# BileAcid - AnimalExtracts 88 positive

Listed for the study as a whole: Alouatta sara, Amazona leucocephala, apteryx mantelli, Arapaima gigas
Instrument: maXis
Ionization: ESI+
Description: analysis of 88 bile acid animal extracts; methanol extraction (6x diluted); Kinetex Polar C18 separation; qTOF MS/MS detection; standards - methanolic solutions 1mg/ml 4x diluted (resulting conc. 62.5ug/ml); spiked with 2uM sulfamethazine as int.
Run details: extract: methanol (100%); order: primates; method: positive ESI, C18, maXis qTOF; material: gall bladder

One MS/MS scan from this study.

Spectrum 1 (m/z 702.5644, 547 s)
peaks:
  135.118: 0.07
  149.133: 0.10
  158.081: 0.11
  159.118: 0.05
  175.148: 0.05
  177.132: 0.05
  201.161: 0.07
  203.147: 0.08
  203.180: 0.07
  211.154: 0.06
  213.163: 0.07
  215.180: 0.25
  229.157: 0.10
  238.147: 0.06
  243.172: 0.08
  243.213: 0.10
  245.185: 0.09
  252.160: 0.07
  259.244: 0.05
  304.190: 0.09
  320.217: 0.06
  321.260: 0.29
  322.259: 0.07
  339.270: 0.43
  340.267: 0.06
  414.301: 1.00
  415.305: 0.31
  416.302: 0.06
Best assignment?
C43H76NO6+; most likely C43H75NO6 as [M+H]+. No structure assigned. Likely class: Steroids and steroid derivatives. Confidence 0.76.
Structure candidates for C43H75NO6 [M+H]+, most likely first: CCCCCCCCCCCCCCCCC(=O)OC1CCC2(C)C(CCC3C2CC(O)C2(C)C(C(C)CCC(=O)NCC(=O)O)CCC32)C1 (44%); other (56%)
Fragment ions: 414.301 C26H40NO3+; 322.259 C16H36NO5+; 304.190 C18H26NO3+; 215.180 C16H23+; 213.163 C16H21+; 203.180 C15H23+; 175.148 C13H19+; 158.081 C7H12NO3+
